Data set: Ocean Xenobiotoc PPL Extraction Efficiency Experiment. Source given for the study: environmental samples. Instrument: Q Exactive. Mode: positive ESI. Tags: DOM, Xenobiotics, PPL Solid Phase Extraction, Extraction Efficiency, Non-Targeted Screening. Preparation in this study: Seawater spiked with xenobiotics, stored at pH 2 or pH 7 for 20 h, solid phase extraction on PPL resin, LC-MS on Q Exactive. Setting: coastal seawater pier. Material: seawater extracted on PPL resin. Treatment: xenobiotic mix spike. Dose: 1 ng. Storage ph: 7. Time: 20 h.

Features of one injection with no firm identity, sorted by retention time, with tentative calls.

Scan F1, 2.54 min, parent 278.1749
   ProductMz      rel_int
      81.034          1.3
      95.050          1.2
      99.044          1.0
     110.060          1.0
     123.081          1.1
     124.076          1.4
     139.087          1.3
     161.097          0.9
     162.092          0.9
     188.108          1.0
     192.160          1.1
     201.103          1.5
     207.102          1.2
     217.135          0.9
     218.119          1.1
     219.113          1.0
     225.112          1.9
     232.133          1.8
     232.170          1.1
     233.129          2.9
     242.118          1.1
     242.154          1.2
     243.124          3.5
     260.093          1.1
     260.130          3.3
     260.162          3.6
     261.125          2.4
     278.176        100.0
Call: C16H24NO3+; most likely C16H23NO3 as [M+H]+. No structure assigned.

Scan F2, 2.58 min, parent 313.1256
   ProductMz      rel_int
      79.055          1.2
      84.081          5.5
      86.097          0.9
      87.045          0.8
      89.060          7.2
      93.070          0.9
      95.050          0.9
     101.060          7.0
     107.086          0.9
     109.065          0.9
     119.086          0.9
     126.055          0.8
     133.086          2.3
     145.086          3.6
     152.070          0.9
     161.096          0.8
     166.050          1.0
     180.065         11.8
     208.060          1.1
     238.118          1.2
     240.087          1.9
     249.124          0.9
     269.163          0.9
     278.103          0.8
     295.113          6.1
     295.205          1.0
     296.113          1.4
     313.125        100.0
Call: Small ions: 166.050 C8H8NO3+, 161.096 C11H13O+, 126.055 C6H8NO2+, 119.086 C9H11+, 109.065 C7H9O+, 107.086 C8H11+, 101.060 C5H9O2+, 95.050 C6H7O+, 93.070 C7H9+, 89.060 C4H9O2+, 87.045 C4H7O2+, 86.097 C5H12N+, 79.055 C6H7+. Often a marker: 89.060 (polyethylene glycol unit); isomers are possible.

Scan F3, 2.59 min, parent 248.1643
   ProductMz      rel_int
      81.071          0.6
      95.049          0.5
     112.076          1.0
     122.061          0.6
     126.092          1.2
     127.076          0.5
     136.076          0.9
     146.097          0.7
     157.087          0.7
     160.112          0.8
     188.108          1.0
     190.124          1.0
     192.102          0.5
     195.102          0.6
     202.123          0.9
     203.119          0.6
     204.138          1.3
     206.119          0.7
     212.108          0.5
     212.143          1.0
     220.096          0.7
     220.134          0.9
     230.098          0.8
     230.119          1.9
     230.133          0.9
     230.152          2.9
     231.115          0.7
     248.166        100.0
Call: Best ion formula, uncertain: C15H22NO2+. (p = 0.81).
Peak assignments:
  m/z 81.071 C6H9+
  m/z 95.049 C6H7O+
  m/z 112.076 C6H10NO+
  m/z 122.061 C7H8NO+
  m/z 126.092 C7H12NO+
  m/z 127.076 C7H11O2+
  m/z 136.076 C8H10NO+
  m/z 146.097 C10H12N+
  m/z 160.112 C11H14N+ loss of C4H8O2
  m/z 188.108 C12H14NO+ loss of C3H8O
  m/z 190.124 C12H16NO+ loss of C3H6O
  m/z 192.102 C11H14NO2+ loss of C4H8
  m/z 202.123 C13H16NO+ loss of C2H6O
  m/z 206.119 C12H16NO2+ loss of C3H6
  m/z 212.143 C15H18N+ loss of 2 H2O
  m/z 220.134 C13H18NO2+ loss of C2H4
  m/z 248.166 precursor

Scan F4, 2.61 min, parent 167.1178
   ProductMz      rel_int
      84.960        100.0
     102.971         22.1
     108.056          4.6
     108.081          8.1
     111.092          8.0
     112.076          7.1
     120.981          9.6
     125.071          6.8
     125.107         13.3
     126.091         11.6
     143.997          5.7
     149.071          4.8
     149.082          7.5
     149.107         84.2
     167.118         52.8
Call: C9H15N2O+; most likely C9H14N2O as [M+H]+. No structure assigned.

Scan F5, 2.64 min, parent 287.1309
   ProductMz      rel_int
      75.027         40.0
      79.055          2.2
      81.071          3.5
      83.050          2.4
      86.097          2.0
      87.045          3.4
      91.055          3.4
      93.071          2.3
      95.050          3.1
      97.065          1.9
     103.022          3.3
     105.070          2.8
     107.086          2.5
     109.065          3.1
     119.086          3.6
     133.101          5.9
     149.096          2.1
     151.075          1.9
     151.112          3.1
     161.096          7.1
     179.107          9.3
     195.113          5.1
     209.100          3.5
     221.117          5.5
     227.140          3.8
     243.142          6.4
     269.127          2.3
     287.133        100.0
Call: Best ion formula, uncertain: C14H23O4S+. (p = 0.52).
Peak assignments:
  m/z 75.027 C3H7S+
  m/z 79.055 C6H7+
  m/z 81.071 C6H9+
  m/z 83.050 C5H7O+
  m/z 87.045 C4H7O2+
  m/z 91.055 C7H7+
  m/z 93.071 C7H9+
  m/z 95.050 C6H7O+
  m/z 97.065 C6H9O+
  m/z 103.022 C4H7OS+
  m/z 105.070 C8H9+
  m/z 107.086 C8H11+
  m/z 109.065 C7H9O+
  m/z 119.086 C9H11+
  m/z 149.096 C10H13O+
  m/z 151.075 C9H11O2+
  m/z 151.112 C10H15O+
  m/z 161.096 C11H13O+
  m/z 179.107 C11H15O2+
  m/z 209.100 C12H17OS+ loss of C2H6O3
  m/z 221.117 C13H17O3+ loss of CH6OS
  m/z 243.142 C13H23O2S+ loss of CO2
  m/z 287.133 precursor

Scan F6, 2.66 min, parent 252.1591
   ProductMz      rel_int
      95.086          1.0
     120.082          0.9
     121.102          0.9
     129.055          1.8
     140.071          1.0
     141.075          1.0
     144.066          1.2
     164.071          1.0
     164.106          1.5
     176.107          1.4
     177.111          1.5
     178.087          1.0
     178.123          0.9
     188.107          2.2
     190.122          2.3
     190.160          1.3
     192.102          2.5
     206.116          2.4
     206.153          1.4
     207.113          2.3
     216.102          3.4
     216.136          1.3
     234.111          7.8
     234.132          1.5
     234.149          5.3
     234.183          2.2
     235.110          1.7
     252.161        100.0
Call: Best ion formula, uncertain: C14H22NO3+. (p = 0.88).
Peak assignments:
  m/z 95.086 C7H11+
  m/z 120.082 C8H10N+
  m/z 129.055 C6H9O3+
  m/z 140.071 C7H10NO2+
  m/z 144.066 C6H10NO3+
  m/z 164.071 C9H10NO2+ loss of C5H12O
  m/z 164.106 C10H14NO+ loss of C4H8O2
  m/z 176.107 C11H14NO+ loss of C3H8O2
  m/z 178.087 C10H12NO2+ loss of C4H10O
  m/z 178.123 C11H16NO+ loss of C3H6O2
  m/z 188.107 C12H14NO+ loss of C2H8O2
  m/z 190.122 C12H16NO+ loss of C2H6O2
  m/z 190.160 C13H20N+ loss of CH2O3
  m/z 192.102 C11H14NO2+ loss of C3H8O
  m/z 234.149 C14H20NO2+ loss of H2O
  m/z 252.161 precursor

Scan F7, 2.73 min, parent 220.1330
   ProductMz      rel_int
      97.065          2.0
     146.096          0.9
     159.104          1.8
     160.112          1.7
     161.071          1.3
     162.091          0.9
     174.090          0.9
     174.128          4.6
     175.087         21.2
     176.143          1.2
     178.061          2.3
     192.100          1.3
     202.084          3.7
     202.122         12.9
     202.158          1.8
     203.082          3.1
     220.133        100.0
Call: C13H18NO2+; most likely C13H17NO2 as [M+H]+. No structure assigned.

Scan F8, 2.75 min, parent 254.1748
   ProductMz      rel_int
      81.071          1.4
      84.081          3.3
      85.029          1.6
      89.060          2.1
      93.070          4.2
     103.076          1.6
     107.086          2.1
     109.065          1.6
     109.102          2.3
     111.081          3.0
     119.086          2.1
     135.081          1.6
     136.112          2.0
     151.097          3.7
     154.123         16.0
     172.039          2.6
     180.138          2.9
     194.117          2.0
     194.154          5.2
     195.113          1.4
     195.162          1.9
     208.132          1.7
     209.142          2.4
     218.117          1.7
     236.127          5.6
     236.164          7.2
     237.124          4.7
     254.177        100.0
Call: C14H24NO3+; most likely C14H23NO3 as [M+H]+. No structure assigned. (p = 0.84).
Possible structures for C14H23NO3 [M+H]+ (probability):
  tert-butyl 2-formyl-7-azaspiro[3.5]nonane-7-carboxylate, CC(C)(C)OC(=O)N1CCC2(CC1)CC(C=O)C2 42%
  CC(C)(C)OC(=O)N1CCCC(C(=O)C2CC2)C1 11%
  CC(C)(C)OC(=O)N1CCCC2(C=O)CCCC12 3%
  none of these 44%
Peak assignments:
  m/z 81.071 C6H9+
  m/z 84.081 C5H10N+
  m/z 85.029 C4H5O2+
  m/z 93.070 C7H9+
  m/z 103.076 C5H11O2+
  m/z 107.086 C8H11+
  m/z 109.065 C7H9O+
  m/z 109.102 C8H13+
  m/z 111.081 C7H11O+
  m/z 119.086 C9H11+
  m/z 135.081 C9H11O+
  m/z 136.112 C9H14N+
  m/z 154.123 C9H16NO+
  m/z 180.138 C11H18NO+ loss of C3H6O2
  m/z 194.117 C11H16NO2+ loss of C3H8O
  m/z 194.154 C12H20NO+ loss of C2H4O2
  m/z 209.142 C12H19NO2+•
  m/z 254.177 precursor

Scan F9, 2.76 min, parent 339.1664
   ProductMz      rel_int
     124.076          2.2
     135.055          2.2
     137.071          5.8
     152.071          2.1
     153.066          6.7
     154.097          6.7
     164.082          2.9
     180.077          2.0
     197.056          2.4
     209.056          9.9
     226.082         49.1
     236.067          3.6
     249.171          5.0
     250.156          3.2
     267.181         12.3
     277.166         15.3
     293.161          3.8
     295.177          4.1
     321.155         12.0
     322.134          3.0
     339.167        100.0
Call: Best ion formula, uncertain: C15H23N4O5+. (p = 0.81).
Peak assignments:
  m/z 124.076 C7H10NO+
  m/z 135.055 C7H7N2O+
  m/z 137.071 C7H9N2O+
  m/z 152.071 C8H10NO2+
  m/z 153.066 C7H9N2O2+
  m/z 154.097 C7H12N3O+
  m/z 164.082 C8H10N3O+
  m/z 180.077 C8H10N3O2+
  m/z 197.056 C8H9N2O4+
  m/z 209.056 C9H9N2O4+
  m/z 226.082 C9H12N3O4+
  m/z 236.067 C10H10N3O4+
  m/z 249.171 C13H21N4O+ loss of C2H2O4
  m/z 250.156 C13H20N3O2+ loss of C2H3NO3
  m/z 267.181 C13H23N4O2+ loss of C2O3
  m/z 277.166 C14H21N4O2+ loss of CH2O3
  m/z 293.161 C14H21N4O3+ loss of CH2O2
  m/z 295.177 C14H23N4O3+ loss of CO2
  m/z 339.167 precursor

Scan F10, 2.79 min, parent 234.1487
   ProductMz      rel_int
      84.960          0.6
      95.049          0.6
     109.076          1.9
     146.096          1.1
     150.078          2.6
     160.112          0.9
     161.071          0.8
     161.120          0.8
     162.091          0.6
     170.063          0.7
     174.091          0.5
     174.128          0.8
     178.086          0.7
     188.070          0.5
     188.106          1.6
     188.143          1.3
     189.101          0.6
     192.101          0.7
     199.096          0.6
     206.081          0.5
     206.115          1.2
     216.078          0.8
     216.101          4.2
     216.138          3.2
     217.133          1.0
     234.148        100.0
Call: Best ion formula, uncertain: C14H20NO2+.

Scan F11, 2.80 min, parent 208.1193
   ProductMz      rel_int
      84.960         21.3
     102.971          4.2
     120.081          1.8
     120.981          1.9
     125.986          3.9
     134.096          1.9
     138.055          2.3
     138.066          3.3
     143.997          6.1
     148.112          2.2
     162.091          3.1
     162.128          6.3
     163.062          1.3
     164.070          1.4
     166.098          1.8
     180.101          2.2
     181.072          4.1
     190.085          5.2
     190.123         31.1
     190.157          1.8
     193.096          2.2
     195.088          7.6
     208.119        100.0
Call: Best ion formula, uncertain: C9H14N5O+. This spectrum alone may not be enough to confirm it.

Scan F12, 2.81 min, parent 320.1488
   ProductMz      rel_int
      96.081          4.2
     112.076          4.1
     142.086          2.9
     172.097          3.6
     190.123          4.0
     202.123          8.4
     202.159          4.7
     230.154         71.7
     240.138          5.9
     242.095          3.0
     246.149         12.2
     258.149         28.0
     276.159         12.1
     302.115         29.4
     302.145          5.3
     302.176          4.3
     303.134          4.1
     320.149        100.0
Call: C17H22NO5+; most likely C17H21NO5 as [M+H]+. No structure assigned. (p = 0.86).
Peak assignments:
  m/z 96.081 C6H10N+
  m/z 112.076 C6H10NO+
  m/z 142.086 C7H12NO2+
  m/z 172.097 C8H14NO3+
  m/z 190.123 C12H16NO+
  m/z 202.123 C13H16NO+
  m/z 202.159 C14H20N+
  m/z 230.154 C15H20NO+ loss of C2H2O4
  m/z 240.138 C16H18NO+ loss of CH4O4
  m/z 246.149 C15H20NO2+ loss of C2H2O3
  m/z 258.149 C16H20NO2+ loss of CH2O3
  m/z 276.159 C16H22NO3+ loss of CO2
  m/z 302.115 C17H18O5+•
  m/z 320.149 precursor

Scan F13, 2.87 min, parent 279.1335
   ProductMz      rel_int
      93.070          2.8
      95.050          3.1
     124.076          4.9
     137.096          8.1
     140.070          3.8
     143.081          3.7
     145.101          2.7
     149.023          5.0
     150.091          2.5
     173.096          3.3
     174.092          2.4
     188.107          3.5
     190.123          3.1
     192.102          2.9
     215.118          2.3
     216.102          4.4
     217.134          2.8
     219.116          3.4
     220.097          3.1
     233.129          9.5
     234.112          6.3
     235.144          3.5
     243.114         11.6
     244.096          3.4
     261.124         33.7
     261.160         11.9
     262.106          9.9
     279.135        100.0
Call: Best ion formula, uncertain: C14H19N2O4+. (p = 0.90).
Peak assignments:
  m/z 93.070 C7H9+
  m/z 95.050 C6H7O+
  m/z 124.076 C7H10NO+
  m/z 137.096 C9H13O+
  m/z 140.070 C7H10NO2+
  m/z 143.081 C6H11N2O2+
  m/z 149.023 C8H5O3+
  m/z 150.091 C9H12NO+
  m/z 173.096 C12H13O+
  m/z 174.092 C11H12NO+
  m/z 188.107 C12H14NO+ loss of C2H5NO3
  m/z 190.123 C12H16NO+ loss of C2H3NO3
  m/z 192.102 C11H14NO2+ loss of C3H5NO2
  m/z 215.118 C13H15N2O+ loss of CH2O2 + H2O
  m/z 216.102 C13H14NO2+ loss of CH5NO2
  m/z 217.134 C13H17N2O+ loss of CH2O3
  m/z 220.097 C12H14NO3+ loss of C2H5NO
  m/z 233.129 C13H17N2O2+ loss of CH2O2
  m/z 235.144 C13H19N2O2+ loss of CO2
  m/z 243.114 C14H15N2O2+ loss of 2 H2O
  m/z 244.096 C14H14NO3+ loss of H2O + NH3
  m/z 261.124 C14H17N2O3+ loss of H2O
  m/z 279.135 precursor

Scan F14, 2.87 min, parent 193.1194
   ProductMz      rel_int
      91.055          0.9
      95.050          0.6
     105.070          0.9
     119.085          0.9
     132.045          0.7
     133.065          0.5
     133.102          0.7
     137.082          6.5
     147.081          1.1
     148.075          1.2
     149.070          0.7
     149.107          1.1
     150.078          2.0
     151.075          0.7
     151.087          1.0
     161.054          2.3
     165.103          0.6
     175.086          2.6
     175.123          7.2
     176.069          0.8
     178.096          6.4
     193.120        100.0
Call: Best ion formula, uncertain: C8H13N6+. (p = 0.75).
Peak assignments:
  m/z 137.082 C6H9N4+ loss of C2H4N2
  m/z 148.075 C7H8N4+•
  m/z 150.078 C6H8N5+ loss of C2H5N
  m/z 175.086 C8H9N5+•
  m/z 178.096 C7H10N6+•
  m/z 193.120 precursor

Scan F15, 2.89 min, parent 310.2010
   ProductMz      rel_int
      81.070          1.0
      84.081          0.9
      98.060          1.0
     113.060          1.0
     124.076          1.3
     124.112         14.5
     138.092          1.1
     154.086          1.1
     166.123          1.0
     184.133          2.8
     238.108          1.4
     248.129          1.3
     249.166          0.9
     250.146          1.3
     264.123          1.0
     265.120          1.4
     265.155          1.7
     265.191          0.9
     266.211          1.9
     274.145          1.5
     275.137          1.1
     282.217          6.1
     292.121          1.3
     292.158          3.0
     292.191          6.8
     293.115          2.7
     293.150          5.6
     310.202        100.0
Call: Best ion formula, uncertain: C17H28NO4+. (p = 0.79).
Peak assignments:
  m/z 81.070 C6H9+
  m/z 84.081 C5H10N+
  m/z 98.060 C5H8NO+
  m/z 113.060 C6H9O2+
  m/z 124.076 C7H10NO+
  m/z 124.112 C8H14N+
  m/z 138.092 C8H12NO+
  m/z 154.086 C8H12NO2+
  m/z 166.123 C10H16NO+
  m/z 184.133 C10H18NO2+
  m/z 238.108 C12H16NO4+ loss of C5H12
  m/z 248.129 C14H18NO3+ loss of C3H10O
  m/z 266.211 C16H28NO2+ loss of CO2
  m/z 292.191 C17H26NO3+ loss of H2O
  m/z 310.202 precursor
